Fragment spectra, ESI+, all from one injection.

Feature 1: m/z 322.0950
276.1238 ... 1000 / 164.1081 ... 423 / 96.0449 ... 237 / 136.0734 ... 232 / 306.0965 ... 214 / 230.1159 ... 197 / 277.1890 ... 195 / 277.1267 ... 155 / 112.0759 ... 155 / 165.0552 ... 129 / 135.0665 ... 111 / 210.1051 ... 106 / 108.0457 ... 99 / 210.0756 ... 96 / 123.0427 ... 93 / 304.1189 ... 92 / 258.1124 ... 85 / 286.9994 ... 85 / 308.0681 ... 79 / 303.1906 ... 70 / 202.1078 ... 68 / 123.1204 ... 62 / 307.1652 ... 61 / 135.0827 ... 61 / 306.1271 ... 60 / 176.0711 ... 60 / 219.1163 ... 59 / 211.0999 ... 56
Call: Fragments with one fitting formula: 164.1081 C10H14NO+, 112.0759 C6H10NO+, 96.0449 C5H6NO+. It comes off at 3.0 min.

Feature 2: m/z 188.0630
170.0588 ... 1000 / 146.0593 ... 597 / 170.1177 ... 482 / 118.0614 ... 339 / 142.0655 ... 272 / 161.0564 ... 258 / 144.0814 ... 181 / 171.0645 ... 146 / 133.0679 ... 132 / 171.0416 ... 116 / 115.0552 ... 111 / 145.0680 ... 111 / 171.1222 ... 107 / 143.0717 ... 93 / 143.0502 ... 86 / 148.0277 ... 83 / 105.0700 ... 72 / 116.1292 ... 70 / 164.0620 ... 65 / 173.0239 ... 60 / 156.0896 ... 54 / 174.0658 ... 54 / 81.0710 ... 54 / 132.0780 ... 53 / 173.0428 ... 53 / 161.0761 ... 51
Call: No confident match or formula. It comes off at 3.0 min.

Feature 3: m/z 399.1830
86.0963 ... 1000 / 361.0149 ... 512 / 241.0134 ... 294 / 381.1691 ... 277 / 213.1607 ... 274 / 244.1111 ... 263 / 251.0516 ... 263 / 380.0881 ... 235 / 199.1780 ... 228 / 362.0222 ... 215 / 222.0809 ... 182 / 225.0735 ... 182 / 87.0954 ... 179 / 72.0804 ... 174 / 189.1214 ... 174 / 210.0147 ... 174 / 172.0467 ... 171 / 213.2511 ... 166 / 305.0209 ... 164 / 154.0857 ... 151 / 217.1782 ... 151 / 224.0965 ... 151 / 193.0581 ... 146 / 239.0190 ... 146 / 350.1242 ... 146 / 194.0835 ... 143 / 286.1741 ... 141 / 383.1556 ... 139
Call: Fragments with one fitting formula: 86.0963 C5H12N+, 72.0804 C4H10N+. It comes off at 3.0 min.

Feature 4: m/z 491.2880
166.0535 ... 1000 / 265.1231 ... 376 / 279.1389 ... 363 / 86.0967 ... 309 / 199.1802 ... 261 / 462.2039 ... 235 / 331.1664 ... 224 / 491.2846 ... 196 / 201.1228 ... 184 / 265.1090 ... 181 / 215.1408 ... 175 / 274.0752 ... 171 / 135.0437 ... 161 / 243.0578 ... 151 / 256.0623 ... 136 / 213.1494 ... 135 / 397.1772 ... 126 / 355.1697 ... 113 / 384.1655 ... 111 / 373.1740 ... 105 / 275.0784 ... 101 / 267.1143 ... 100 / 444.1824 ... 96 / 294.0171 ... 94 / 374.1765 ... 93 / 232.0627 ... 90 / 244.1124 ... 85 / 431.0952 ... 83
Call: Fragments with one fitting formula: 86.0967 C5H12N+. It comes off at 3.0 min.

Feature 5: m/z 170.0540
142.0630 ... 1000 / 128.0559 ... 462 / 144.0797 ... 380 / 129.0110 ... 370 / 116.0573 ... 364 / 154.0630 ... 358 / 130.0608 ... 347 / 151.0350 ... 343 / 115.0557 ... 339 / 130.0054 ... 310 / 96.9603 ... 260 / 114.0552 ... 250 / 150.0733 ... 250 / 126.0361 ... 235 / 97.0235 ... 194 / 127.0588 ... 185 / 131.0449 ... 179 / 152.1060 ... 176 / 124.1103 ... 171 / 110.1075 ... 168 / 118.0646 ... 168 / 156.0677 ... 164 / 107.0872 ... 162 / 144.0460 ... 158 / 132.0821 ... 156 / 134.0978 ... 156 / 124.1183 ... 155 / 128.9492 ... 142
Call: No confident match or formula. It comes off at 3.0 min.

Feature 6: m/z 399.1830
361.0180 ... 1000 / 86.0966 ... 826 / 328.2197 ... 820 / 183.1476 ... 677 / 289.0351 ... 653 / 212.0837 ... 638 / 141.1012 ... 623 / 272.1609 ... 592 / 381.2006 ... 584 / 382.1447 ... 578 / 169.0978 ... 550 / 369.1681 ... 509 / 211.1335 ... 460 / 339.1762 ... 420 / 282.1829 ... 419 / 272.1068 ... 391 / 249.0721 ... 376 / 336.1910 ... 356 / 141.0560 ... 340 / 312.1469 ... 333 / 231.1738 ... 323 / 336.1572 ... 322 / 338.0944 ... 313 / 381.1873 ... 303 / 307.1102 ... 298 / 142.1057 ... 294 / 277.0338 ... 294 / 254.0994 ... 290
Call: Fragments with one fitting formula: 169.0978 C8H13N2O2+, 86.0966 C5H12N+. It comes off at 3.0 min.

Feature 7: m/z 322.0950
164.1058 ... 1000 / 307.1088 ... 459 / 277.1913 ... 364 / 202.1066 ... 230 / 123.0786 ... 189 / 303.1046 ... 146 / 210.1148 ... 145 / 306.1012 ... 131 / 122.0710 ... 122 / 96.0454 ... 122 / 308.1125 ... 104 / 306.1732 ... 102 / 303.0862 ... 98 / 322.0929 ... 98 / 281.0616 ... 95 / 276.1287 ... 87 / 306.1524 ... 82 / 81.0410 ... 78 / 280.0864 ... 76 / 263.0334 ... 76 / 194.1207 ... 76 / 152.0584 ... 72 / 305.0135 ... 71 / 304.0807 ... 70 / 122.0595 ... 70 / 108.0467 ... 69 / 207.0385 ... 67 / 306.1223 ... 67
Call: Fragments with one fitting formula: 122.0710 C6H8N3+. It comes off at 3.0 min.

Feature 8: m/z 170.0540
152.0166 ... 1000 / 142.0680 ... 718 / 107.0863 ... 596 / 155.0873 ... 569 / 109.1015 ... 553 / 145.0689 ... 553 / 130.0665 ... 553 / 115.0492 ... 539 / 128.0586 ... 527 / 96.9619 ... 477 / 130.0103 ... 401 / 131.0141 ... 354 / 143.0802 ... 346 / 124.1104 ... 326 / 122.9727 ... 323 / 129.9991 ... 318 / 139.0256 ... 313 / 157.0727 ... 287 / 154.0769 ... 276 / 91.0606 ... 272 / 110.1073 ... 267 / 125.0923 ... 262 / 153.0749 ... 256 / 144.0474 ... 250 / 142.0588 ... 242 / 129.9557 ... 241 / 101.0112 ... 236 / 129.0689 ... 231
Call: Mass differences fit CO to 142.0588. It comes off at 3.0 min.

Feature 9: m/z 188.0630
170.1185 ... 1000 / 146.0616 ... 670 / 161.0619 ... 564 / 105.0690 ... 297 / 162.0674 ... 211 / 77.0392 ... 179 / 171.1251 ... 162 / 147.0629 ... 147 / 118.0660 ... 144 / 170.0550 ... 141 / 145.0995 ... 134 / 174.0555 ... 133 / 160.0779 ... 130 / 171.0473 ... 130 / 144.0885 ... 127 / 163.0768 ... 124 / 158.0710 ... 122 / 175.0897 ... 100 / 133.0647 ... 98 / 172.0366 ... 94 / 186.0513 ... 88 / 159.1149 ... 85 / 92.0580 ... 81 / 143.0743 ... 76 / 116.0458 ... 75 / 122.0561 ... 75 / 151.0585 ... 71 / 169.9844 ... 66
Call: No annotation. It comes off at 3.0 min.

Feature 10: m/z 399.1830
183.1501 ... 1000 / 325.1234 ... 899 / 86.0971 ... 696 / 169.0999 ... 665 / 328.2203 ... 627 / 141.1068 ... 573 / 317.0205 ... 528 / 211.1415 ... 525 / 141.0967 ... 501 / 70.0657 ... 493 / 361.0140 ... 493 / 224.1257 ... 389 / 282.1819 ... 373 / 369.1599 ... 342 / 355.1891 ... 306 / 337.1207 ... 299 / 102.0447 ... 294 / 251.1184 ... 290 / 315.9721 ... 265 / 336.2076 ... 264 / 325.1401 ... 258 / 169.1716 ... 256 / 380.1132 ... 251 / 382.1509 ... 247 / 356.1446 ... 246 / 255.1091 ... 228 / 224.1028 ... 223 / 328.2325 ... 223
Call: Ion formula probably C24H23N4O2+. It comes off at 3.0 min.

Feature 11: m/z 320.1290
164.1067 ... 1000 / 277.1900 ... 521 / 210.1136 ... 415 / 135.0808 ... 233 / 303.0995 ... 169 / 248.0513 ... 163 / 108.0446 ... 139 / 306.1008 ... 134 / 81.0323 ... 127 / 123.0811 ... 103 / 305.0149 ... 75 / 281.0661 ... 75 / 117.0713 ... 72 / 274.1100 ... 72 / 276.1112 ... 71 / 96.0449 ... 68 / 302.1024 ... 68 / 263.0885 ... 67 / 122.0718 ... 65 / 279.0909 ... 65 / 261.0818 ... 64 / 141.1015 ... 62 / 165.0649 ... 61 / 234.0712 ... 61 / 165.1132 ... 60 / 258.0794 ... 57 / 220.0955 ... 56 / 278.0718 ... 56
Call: Fragments with one fitting formula: 135.0808 C9H11O+, 123.0811 C8H11O+, 108.0446 C6H6NO+, 96.0449 C5H6NO+. It comes off at 3.0 min.

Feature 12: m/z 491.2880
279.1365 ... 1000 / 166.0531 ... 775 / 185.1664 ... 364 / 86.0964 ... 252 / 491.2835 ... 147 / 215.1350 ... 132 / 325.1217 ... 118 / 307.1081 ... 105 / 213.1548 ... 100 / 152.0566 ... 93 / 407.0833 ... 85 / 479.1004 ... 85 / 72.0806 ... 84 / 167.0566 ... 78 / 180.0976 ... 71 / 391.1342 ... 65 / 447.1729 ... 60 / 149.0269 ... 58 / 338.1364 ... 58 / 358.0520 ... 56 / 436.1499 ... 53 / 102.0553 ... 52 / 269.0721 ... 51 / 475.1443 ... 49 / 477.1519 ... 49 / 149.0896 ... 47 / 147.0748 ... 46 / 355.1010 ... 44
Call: Fragments with one fitting formula: 102.0553 C4H8NO2+, 86.0964 C5H12N+, 72.0806 C4H10N+. It comes off at 3.0 min.

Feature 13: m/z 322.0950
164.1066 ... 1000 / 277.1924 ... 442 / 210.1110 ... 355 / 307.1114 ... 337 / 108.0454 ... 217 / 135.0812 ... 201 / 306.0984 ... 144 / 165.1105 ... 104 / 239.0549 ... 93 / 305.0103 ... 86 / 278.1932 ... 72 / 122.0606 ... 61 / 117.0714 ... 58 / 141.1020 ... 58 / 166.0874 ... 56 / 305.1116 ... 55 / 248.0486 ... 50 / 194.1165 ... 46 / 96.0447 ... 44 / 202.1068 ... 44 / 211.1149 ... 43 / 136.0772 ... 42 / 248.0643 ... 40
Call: Fragments with one fitting formula: 166.0874 C9H12NO2+, 135.0812 C9H11O+, 122.0606 C7H8NO+. It comes off at 3.0 min.

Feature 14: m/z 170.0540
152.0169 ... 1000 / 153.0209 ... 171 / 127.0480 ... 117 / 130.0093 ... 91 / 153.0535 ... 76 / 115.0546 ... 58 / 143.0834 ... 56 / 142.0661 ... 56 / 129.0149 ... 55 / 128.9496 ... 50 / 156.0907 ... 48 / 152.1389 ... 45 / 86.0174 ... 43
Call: Mass differences fit HNCO to 127.0480. It comes off at 3.0 min.

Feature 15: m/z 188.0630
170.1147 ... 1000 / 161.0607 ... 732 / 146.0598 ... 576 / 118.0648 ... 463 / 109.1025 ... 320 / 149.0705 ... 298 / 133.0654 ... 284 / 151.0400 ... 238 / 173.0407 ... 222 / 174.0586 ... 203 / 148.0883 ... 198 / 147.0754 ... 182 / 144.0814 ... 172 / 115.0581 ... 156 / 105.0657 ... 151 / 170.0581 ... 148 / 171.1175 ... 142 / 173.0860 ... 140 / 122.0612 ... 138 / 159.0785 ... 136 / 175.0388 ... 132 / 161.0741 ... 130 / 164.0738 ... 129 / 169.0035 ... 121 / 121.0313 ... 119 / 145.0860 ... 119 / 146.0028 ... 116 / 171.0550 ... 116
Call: Fragments with one fitting formula: 105.0657 C3H9N2O2+. It comes off at 3.0 min.

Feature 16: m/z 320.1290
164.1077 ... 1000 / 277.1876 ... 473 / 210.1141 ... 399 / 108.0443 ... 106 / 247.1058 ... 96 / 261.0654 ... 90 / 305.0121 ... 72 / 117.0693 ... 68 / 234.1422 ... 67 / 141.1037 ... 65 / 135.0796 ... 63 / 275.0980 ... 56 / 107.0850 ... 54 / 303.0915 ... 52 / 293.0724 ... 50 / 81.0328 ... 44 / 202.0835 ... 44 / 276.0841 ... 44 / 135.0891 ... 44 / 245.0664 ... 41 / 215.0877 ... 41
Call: Fragments with one fitting formula: 164.1077 C10H14NO+, 107.0850 C8H11+. It comes off at 3.0 min.

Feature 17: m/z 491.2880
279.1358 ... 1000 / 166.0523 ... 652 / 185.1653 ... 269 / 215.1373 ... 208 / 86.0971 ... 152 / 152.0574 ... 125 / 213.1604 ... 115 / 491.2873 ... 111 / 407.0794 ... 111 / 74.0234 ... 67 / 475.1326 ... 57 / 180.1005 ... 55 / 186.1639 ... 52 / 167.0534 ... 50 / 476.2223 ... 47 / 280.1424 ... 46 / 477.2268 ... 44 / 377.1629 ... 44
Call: Fragments with one fitting formula: 86.0971 C5H12N+, 74.0234 C2H4NO2+. It comes off at 3.0 min.

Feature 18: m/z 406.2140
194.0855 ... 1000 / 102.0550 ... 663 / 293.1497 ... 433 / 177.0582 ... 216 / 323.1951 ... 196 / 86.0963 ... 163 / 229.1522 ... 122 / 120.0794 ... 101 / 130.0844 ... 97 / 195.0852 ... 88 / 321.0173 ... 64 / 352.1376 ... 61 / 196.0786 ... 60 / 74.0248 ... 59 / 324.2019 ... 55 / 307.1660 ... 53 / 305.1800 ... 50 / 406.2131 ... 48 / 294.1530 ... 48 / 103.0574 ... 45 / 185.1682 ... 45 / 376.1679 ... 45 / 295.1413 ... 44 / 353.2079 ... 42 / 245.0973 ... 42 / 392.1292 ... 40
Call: Fragments with one fitting formula: 102.0550 C4H8NO2+, 86.0963 C5H12N+. It comes off at 3.0 min.

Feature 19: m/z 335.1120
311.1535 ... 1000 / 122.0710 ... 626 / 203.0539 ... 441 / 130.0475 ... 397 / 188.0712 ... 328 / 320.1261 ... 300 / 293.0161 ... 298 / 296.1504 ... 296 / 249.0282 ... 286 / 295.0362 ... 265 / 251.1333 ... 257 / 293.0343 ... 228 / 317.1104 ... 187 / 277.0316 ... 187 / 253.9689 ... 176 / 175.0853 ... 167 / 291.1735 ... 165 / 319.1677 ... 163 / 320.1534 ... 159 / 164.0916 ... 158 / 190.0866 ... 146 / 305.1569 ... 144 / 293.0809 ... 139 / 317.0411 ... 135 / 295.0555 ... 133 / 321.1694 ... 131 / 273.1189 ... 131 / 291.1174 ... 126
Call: Fragments with one fitting formula: 122.0710 C6H8N3+. It comes off at 3.0 min.

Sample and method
Species: Lecanicillium psalliotae
Mass spectrometer: Xevo TQ MS
Medium: oats
Strain: H35
Dataset: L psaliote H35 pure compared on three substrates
